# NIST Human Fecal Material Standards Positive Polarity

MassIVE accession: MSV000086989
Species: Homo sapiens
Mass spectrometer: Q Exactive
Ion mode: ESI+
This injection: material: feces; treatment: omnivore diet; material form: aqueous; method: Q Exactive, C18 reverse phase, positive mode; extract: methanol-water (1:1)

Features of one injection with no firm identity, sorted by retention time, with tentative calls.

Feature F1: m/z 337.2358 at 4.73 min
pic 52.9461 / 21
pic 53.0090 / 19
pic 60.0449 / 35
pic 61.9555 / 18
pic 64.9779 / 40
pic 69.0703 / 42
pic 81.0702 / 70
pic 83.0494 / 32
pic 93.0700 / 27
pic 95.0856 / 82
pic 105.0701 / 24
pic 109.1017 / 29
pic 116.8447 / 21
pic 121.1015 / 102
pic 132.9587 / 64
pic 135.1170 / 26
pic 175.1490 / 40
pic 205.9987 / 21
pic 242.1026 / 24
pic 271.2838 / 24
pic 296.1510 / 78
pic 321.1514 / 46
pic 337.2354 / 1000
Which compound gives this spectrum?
Likely formula C18H34O4 ([M+Na]+, ion C18H34NaO4+). Another ion of the same compound would help confirm this. (p = 0.84).
Peak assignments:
- 69.0703: C5H9+
- 81.0702: C6H9+
- 83.0494: C5H7O+
- 93.0700: C7H9+
- 95.0856: C7H11+
- 105.0701: C8H9+
- 109.1017: C8H13+
- 121.1015: C9H13+
- 135.1170: C10H15+
- 175.1490: C13H19+
- 337.2354: C18H34NaO4+ precursor

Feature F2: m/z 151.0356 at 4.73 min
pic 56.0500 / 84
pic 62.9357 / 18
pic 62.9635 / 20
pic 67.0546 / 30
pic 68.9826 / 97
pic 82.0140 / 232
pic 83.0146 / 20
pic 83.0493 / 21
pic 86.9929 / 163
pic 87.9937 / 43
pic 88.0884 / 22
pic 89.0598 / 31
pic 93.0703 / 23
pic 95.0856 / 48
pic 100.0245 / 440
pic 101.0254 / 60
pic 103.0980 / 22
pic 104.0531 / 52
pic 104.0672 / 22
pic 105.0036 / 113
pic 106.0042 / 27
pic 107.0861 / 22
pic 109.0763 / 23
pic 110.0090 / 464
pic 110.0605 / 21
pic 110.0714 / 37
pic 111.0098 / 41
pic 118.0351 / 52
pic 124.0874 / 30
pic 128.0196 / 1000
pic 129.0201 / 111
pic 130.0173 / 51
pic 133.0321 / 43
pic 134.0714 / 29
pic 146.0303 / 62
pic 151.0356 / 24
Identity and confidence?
Likely magnesium adduct ion: MgC5H7N2O2+. (p = 0.79)

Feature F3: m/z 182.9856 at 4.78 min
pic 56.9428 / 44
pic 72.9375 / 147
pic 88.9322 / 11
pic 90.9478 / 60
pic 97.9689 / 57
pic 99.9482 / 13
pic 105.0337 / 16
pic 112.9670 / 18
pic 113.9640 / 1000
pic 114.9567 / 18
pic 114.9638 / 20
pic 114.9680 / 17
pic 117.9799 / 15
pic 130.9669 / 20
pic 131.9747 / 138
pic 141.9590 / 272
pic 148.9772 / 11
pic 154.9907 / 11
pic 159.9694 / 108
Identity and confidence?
Likely inorganic or metal-containing ion. (p = 0.80)

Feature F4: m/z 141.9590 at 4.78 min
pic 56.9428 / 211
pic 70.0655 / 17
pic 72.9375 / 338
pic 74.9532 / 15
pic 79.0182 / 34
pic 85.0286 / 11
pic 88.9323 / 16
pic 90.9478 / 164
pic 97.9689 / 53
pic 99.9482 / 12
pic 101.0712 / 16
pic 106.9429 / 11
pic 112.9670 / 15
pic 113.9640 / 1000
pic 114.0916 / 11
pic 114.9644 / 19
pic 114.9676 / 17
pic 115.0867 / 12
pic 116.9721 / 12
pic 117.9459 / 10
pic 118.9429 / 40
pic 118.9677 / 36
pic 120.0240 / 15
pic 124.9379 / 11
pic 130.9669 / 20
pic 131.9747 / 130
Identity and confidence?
Likely inorganic or metal-containing ion. (p = 0.80)

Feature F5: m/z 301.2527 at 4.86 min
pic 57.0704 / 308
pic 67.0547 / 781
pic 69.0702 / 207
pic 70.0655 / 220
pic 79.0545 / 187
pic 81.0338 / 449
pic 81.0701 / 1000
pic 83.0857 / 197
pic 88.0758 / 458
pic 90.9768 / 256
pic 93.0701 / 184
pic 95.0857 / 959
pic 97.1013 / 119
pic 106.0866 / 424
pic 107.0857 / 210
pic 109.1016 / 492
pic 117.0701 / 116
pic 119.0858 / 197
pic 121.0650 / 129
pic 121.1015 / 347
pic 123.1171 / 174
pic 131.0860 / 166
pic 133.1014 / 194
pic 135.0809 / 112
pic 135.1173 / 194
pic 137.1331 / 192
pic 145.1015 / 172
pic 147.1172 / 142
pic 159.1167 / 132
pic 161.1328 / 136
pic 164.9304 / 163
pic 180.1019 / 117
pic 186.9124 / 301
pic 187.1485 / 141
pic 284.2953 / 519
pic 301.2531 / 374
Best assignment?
Fragments with one fitting formula: 161.1328 C12H17+, 159.1167 C12H15+, 147.1172 C11H15+, 145.1015 C11H13+, 137.1331 C10H17+, 135.1173 C10H15+, 135.0809 C9H11O+, 133.1014 C10H13+, 131.0860 C10H11+, 123.1171 C9H15+, 121.1015 C9H13+, 121.0650 C8H9O+, 119.0858 C9H11+, 117.0701 C9H9+, 109.1016 C8H13+, 107.0857 C8H11+, 97.1013 C7H13+, 95.0857 C7H11+, 93.0701 C7H9+, 88.0758 C4H10NO+, 83.0857 C6H11+, 81.0701 C6H9+, 81.0338 C5H5O+, 79.0545 C6H7+, 70.0655 C4H8N+, 69.0702 C5H9+, 67.0547 C5H7+, 57.0704 C4H9+. Commonly read as 70.0655 (proline immonium), though other structures fit. Formula: undetermined. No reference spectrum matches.

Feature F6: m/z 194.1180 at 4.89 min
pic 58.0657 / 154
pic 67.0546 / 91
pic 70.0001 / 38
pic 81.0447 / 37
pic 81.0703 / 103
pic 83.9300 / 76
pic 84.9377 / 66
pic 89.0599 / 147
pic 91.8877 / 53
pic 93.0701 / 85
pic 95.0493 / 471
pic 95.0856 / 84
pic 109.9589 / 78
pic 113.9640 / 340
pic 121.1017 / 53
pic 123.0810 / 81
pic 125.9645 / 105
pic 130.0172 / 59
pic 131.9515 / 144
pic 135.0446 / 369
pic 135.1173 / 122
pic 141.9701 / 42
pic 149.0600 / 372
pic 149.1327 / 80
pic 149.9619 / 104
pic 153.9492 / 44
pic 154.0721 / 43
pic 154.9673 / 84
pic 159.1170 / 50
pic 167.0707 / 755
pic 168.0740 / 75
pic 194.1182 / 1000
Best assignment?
Likely formula C11H15NO2 ([M+H]+, ion C11H16NO2+). (p = 0.90).
Peak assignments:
- 58.0657: C3H8N+
- 67.0546: C5H7+
- 81.0703: C6H9+
- 93.0701: C7H9+
- 95.0493: C6H7O+ loss of C5H9NO
- 95.0856: C7H11+ loss of C4H5NO2
- 121.1017: C9H13+ loss of C2H3NO2
- 123.0810: C8H11O+ loss of C3H5NO
- 135.0446: C8H7O2+ loss of C3H9N
- 135.1173: C10H15+ loss of CHNO2
- 149.0600: C9H9O2+ loss of C2H7N
- 194.1182: C11H16NO2+ precursor

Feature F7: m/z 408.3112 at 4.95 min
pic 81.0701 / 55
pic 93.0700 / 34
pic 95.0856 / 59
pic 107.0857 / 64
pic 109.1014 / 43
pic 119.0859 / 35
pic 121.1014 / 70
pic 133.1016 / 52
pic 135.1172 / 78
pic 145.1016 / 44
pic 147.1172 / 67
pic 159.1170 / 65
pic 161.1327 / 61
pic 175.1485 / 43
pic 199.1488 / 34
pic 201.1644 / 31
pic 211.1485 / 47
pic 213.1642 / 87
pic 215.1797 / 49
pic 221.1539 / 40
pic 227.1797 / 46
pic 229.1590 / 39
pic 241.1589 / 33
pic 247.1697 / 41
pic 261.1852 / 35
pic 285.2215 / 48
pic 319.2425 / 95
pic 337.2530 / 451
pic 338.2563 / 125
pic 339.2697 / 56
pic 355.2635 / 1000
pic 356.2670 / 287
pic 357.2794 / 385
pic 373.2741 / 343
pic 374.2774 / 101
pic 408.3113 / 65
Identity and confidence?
Tentatively 7alpha-hydroxy-3-oxo-5beta-cholan-24-oate, CC(CCC(=O)O)C1CCC2C3C(O)CC4CC(=O)CCC4(C)C3CCC12C or a related isomer (C24H38O4, [M+NH4]+). (p = 0.69).
Ranked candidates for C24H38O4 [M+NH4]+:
- 7alpha-hydroxy-3-oxo-5beta-cholan-24-oate, CC(CCC(=O)O)C1CCC2C3C(O)CC4CC(=O)CCC4(C)C3CCC12C, p=0.42
- 12alpha-hydroxy-3-oxo-5beta-cholan-24-oate, CC(CCC(=O)O)C1CCC2C3CCC4CC(=O)CCC4(C)C3CC(O)C12C, p=0.24
- 3beta-Hydroxy-11-oxo-5beta-cholan-24-oic Acid, CC(CCC(=O)O)C1CCC2C3CCC4CC(O)CCC4(C)C3C(=O)CC12C, p=0.06
- CC(CCC(=O)O)C1CCC2C3CC(=O)C4CC(O)CCC4(C)C3CCC12C, p=0.05
- not listed, p=0.23
Peak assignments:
- 81.0701: C6H9+
- 95.0856: C7H11+
- 107.0857: C8H11+
- 109.1014: C8H13+
- 121.1014: C9H13+
- 133.1016: C10H13+
- 135.1172: C10H15+
- 145.1016: C11H13+
- 147.1172: C11H15+
- 159.1170: C12H15+
- 161.1327: C12H17+
- 175.1485: C13H19+
- 211.1485: C16H19+
- 213.1642: C16H21+
- 215.1797: C16H23+
- 247.1697: C16H23O2+
- 319.2425: C24H31+ loss of H11NO4
- 337.2530: C24H33O+ loss of H9NO3
- 355.2635: C24H35O2+ loss of 2 H2O + NH3
- 373.2741: C24H37O3+ loss of H2O + NH3
- 408.3113: C24H42NO4+ precursor

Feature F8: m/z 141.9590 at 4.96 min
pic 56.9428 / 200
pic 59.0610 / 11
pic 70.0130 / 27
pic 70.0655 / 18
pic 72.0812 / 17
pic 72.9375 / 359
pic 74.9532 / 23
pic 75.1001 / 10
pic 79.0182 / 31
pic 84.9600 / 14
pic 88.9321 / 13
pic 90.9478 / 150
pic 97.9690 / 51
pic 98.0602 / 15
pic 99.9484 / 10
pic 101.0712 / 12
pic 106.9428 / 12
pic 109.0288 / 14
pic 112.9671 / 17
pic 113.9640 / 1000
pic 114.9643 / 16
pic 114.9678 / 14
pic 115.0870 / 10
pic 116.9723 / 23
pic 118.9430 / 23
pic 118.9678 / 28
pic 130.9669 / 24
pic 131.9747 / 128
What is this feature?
Likely inorganic or metal-containing ion. (p = 0.80)

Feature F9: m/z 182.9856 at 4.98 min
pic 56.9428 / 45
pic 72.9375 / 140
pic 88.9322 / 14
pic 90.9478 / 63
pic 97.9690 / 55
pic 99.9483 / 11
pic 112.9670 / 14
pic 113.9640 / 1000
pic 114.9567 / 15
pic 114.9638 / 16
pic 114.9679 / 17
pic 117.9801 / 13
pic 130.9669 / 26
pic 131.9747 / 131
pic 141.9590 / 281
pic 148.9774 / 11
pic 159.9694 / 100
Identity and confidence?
Likely inorganic or metal-containing ion. (p = 0.80)

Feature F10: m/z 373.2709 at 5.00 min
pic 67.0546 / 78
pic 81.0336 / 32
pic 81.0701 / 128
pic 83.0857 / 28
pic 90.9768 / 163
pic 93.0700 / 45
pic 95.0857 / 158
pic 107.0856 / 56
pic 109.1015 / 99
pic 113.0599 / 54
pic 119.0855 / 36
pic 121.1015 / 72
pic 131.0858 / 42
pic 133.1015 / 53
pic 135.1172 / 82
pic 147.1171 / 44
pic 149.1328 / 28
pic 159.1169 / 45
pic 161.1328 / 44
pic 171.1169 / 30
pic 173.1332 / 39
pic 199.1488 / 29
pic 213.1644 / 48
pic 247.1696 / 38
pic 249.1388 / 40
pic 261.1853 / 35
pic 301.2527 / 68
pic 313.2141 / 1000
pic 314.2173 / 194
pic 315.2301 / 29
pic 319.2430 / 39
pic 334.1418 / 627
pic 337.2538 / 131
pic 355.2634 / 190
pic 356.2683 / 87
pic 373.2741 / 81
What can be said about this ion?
Fragments with one fitting formula: 135.1172 C10H15+, 133.1015 C10H13+, 121.1015 C9H13+, 113.0599 C6H9O2+, 109.1015 C8H13+, 107.0856 C8H11+, 95.0857 C7H11+, 81.0701 C6H9+, 67.0546 C5H7+. Formula: undetermined. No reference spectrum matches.

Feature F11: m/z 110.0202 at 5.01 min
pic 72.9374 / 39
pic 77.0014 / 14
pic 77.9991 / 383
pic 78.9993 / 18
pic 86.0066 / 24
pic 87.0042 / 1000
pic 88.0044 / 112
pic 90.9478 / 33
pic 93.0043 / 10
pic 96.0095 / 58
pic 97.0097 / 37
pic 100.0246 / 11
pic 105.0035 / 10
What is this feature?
Likely magnesium adduct ion: MgC2H4N3O+. This scan alone may not settle the call. (p = 0.89)

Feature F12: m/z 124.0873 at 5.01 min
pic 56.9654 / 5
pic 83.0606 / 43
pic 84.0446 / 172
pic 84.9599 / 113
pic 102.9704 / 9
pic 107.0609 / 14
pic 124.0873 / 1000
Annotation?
Ion formula probably C6H10N3+.

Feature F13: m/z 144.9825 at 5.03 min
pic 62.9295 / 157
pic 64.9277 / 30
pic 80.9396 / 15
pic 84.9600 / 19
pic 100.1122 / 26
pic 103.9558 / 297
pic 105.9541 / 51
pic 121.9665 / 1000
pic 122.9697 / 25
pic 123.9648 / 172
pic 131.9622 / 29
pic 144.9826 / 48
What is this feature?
Likely inorganic or metal-containing ion. (p = 0.80)

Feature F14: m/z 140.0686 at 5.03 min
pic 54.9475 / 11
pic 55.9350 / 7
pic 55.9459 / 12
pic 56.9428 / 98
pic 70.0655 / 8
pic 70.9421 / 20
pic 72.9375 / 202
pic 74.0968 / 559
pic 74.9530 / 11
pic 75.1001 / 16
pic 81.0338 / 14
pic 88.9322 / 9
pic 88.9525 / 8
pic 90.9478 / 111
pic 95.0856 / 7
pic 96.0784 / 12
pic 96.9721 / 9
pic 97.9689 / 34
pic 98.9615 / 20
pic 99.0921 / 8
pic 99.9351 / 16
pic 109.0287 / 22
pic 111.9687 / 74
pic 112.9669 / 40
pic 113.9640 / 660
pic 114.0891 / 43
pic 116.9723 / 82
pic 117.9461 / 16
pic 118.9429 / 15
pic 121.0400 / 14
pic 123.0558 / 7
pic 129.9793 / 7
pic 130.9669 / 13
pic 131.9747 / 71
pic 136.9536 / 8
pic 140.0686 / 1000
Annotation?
Likely inorganic or metal-containing ion. This scan alone may not settle the call. (p = 0.78)

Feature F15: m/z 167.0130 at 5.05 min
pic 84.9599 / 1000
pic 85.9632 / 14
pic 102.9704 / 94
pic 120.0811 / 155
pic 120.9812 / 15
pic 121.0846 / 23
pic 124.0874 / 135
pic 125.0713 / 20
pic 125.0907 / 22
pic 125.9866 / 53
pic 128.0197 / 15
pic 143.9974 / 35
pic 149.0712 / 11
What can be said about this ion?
Likely calcium adduct ion: CaC5H7N2O2+. (p = 0.86)
